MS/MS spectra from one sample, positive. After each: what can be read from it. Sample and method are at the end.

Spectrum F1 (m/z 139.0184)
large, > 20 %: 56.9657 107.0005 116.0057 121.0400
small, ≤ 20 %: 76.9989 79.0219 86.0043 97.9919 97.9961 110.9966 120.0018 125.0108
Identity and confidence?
Probably not a sample metabolite as such: calcium adduct ion, CaC4H7N2O+. This scan alone may not settle the call. RT 10.3 min.

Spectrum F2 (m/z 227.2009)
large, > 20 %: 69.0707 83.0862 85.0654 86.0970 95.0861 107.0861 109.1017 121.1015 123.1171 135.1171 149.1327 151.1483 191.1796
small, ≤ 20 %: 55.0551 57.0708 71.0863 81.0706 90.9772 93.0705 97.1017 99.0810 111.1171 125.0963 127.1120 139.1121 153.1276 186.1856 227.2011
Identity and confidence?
Precursor loses 2 H2O to 191.1796. Fragments with one fitting formula: 153.1276 C10H17O+, 151.1483 C11H19+, 139.1121 C9H15O+, 127.1120 C8H15O+, 125.0963 C8H13O+, 123.1171 C9H15+, 111.1171 C8H15+, 109.1017 C8H13+, 99.0810 C6H11O+, 97.1017 C7H13+, 95.0861 C7H11+, 85.0654 C5H9O+, 83.0862 C6H11+, 81.0706 C6H9+. No formula scored well. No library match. RT 10.3 min.

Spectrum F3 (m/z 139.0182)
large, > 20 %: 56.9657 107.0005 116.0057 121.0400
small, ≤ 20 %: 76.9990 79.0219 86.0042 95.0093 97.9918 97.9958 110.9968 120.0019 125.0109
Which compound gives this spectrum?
Probably not a sample metabolite as such: calcium adduct ion, CaC4H7N2O+. This scan alone may not settle the call. RT 10.9 min.

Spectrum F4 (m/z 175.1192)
large, > 20 %: 60.0565 70.0659 [C4H8N+] 116.0710 [C5H10NO2+] 130.0978 [C5H12N3O+] 158.0927 [C6H12N3O2+] 175.1194 [C6H15N4O2+ (precursor)]
small, ≤ 20 %: 72.0816 [C4H10N+] 87.0447 88.0403 112.0875 [C5H10N3+] 114.1030 118.0868 129.1028 134.0453 157.1093 [C6H13N4O+]
Best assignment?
Tentatively Arginine, NC(N)=NCCCC(N)C(=O)O or a related isomer (C6H14N4O2, [M+H]+). RT 10.4 min.
Chance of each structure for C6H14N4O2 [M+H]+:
  Arginine, NC(N)=NCCCC(N)C(=O)O, p=0.49
  other, p=0.51

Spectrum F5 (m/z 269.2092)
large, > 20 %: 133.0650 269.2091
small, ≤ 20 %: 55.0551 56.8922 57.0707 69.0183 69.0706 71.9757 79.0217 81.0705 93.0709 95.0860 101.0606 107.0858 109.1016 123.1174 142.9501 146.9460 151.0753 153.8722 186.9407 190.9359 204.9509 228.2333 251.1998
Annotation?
Tentative composition C14H30NaO3+. RT 11.0 min.

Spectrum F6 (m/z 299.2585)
large, > 20 %: 55.0552 [C4H7+] 57.0707 [C4H9+] 67.0550 [C5H7+] 69.0707 [C5H9+] 71.0863 [C5H11+] 81.0706 [C6H9+] 83.0863 [C6H11+] 85.1019 [C6H13+] 95.0861 [C7H11+] 97.1018 [C7H13+] 107.0861 [C8H11+] 109.1016 [C8H13+] 111.1173 [C8H15+] 123.1173 [C9H15+] 133.1014 [C10H13+] 141.1276 [C9H17O+] 147.1172 [C11H15+] 155.1432 [C10H19O+] 197.9741 245.2268 [C18H29+] 263.2364 281.2475 [C18H33O2+] 299.2577 [C18H35O3+ (precursor)]
small, ≤ 20 %: 90.9773 121.1013 [C9H13+] 135.1171 [C10H15+] 149.1327 [C11H17+] 161.1329 [C12H17+]
Annotation?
C18H35O3+; most likely C18H34O3 as [M+H]+. No structure assigned. RT 10.8 min.
Chance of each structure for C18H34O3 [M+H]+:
  9-Oxooctadecanoic acid, CCCCCCCCCC(=O)CCCCCCCC(=O)O, p=0.30
  10-Oxooctadecanoic acid, CCCCCCCCC(=O)CCCCCCCCC(=O)O, p=0.05
  FA 18:1+1O, CCCCCCCCC1OC1CCCCCCCC(=O)O, p=0.04
  other, p=0.61

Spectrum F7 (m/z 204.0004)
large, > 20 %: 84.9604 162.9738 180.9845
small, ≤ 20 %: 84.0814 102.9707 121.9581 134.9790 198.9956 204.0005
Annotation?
Reads as inorganic or metal-containing ion. RT 10.8 min.

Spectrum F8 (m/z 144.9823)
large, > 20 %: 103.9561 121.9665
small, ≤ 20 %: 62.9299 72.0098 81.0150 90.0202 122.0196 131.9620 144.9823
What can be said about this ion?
Reads as inorganic or metal-containing ion. This scan alone may not settle the call. RT 10.8 min.

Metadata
Species: Bacteroides vulgatus
Acquired on: Q Exactive
Time: 18 h
Treatment: no chemical mixture (control)
Strain: ATCC 8482
Method: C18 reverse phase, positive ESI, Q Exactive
Extract: methanol-water 1:1
Study: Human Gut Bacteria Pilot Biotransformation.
